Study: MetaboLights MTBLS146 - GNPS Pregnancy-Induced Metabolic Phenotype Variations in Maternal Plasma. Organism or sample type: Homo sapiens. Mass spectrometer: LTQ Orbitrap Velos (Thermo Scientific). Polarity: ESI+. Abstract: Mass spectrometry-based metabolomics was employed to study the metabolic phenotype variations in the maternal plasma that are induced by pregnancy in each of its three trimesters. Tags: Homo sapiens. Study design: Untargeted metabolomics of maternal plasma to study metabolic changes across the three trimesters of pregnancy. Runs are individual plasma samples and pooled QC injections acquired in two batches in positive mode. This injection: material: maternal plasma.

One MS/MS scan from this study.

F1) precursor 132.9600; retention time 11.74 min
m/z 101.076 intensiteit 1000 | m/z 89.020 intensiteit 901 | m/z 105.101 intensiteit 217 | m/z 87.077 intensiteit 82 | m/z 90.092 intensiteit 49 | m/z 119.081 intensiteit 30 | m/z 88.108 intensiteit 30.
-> Likely inorganic or metal-containing ion. This scan alone may not settle the call.
